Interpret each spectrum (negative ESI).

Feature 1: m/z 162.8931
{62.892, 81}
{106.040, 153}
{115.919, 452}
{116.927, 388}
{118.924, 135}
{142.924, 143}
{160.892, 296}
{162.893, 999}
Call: Reads as inorganic or metal-containing ion. Confidence 0.80. tR 16.4 min. CE 24.

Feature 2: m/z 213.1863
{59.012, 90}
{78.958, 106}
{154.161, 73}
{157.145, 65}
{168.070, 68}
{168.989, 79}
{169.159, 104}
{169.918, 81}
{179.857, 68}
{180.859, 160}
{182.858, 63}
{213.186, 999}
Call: Tentative composition C13H25O2-. tR 16.6 min. CE 24.

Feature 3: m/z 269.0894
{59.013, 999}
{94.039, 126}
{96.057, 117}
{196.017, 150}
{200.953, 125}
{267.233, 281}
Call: Formula candidates: C10H13N4O5- 0.22. The spectrum may be mixed. tR 16.4 min. CE 24.

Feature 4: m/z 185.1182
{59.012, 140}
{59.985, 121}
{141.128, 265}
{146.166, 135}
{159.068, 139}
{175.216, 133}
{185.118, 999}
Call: Tentative composition C10H17O3-. The spectrum may be mixed. tR 16.6 min. CE 24.

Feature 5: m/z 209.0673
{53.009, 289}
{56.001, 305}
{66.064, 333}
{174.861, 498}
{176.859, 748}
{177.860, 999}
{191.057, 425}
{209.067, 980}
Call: Reads as inorganic or metal-containing ion. Confidence 0.80. tR 16.7 min. CE 24.

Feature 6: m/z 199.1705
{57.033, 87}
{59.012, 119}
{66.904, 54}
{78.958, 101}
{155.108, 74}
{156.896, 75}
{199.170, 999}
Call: Ion C12H23O2-, likely [M-H]- of C12H24O2; structure open. tR 16.6 min. CE 24.

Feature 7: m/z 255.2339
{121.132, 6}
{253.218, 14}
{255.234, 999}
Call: Tentative composition C16H31O2-. This scan alone may not settle the call. tR 16.5 min. CE 24.

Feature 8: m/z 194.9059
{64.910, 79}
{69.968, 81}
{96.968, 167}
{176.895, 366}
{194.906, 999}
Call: Reads as inorganic or metal-containing ion. Confidence 0.65. tR 16.6 min. CE 24.

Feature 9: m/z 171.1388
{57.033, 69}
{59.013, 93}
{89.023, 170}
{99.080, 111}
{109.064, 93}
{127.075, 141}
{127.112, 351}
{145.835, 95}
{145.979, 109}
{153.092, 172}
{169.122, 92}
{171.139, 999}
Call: Tentative composition C10H19O2-. This scan alone may not settle the call. The spectrum may be mixed. tR 16.9 min. CE 24.

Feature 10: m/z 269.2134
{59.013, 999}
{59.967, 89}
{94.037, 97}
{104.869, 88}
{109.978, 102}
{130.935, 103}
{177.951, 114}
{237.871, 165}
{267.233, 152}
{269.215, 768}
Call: Formula candidates: C16H29O3- 0.25. The spectrum may be mixed. tR 16.4 min. CE 24.

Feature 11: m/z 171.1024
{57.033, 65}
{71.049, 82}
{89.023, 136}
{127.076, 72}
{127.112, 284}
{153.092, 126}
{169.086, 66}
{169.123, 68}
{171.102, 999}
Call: Tentative composition C9H15O3-. This scan alone may not settle the call. Confidence 0.89. tR 16.8 min. CE 24.
Fragment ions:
- 57.033 = C3H5O-
- 71.049 = C4H7O-
- 89.023 = C3H5O3- (C6H10 lost)
- 127.076 = C7H11O2- (C2H4O lost)
- 127.112 = C8H15O- (CO2 lost)
- 153.092 = C9H13O2- (H2O lost)
- 171.102 = precursor

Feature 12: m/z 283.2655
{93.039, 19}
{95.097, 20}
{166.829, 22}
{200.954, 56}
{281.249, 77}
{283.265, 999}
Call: Tentative composition C18H35O2-. tR 16.9 min. CE 24.

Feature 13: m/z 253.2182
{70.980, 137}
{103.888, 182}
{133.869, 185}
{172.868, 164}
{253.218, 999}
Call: Tentative composition C16H29O2-. This scan alone may not settle the call. tR 16.7 min. CE 24.

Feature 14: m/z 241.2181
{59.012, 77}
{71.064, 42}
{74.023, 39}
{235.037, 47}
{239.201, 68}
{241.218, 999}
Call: Tentative composition C15H29O2-. tR 16.9 min. CE 24.

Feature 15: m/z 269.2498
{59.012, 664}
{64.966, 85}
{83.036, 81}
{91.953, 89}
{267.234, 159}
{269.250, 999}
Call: Tentative composition C17H33O2-. Confidence 0.64. The spectrum may be mixed. tR 16.9 min. CE 24.
Fragment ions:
- 59.012 = C2H3O2-
- 269.250 = precursor

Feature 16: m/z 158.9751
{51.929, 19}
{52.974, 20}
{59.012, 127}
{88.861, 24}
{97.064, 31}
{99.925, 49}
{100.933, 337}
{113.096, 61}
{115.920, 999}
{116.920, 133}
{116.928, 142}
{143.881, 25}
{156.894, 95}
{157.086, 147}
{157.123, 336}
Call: Reads as inorganic or metal-containing ion. Confidence 0.80. tR 16.4 min. CE 24.

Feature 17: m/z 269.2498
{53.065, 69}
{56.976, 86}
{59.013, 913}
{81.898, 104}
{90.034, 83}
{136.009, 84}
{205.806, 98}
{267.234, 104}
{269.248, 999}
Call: Ion C17H33O2-, likely [M-H]- of C17H34O2; structure open. This scan alone may not settle the call. Confidence 0.90. The spectrum may be mixed. tR 16.4 min. CE 24.
Fragment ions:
- 59.013 = C2H3O2-
- 269.248 = precursor
Chance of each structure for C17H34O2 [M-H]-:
- 17-hydroxyheptadecanal, O=CCCCCCCCCCCCCCCCCO: 8%
- heptadec-8-ene-1,2-diol, CCCCCCCCC=CCCCCCC(O)CO: 5%
- other: 87%

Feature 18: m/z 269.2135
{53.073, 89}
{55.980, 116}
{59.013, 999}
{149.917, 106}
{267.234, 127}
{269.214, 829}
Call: Tentative composition C16H29O3-. This scan alone may not settle the call. Confidence 0.73. The spectrum may be mixed. tR 16.8 min. CE 24.
Fragment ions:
- 59.013 = C2H3O2-
- 269.214 = precursor

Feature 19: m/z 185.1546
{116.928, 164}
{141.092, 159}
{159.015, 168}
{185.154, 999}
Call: Tentative composition C11H21O2-. The spectrum may be mixed. tR 16.7 min. CE 24.

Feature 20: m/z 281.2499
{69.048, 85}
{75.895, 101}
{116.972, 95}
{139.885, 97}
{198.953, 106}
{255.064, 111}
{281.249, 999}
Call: Tentative composition C18H33O2-. This scan alone may not settle the call. tR 16.7 min. CE 24.

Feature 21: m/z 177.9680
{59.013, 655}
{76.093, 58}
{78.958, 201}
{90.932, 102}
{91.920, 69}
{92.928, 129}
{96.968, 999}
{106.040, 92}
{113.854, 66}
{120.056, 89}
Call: Reads as inorganic or metal-containing ion. Confidence 0.80. tR 16.7 min. CE 24.

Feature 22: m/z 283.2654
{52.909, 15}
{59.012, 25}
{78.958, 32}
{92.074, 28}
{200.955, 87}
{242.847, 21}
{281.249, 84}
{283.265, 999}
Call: Ion C18H35O2-, likely [M-H]- of C18H36O2; structure open. tR 16.4 min. CE 24.

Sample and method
Organism or sample type: Homo sapiens
Mass spectrometer: Thermo Q Exactive Orbitrap
Sample metadata: genotype: IFITM3 overexpression; material: cultured cells; strain: K562; group: K562 Oe-IFITM3; chromatography: Reversed phase; ACQUITY UPLC HSS T3 (150 x 2.1mm,1.8um)
Study: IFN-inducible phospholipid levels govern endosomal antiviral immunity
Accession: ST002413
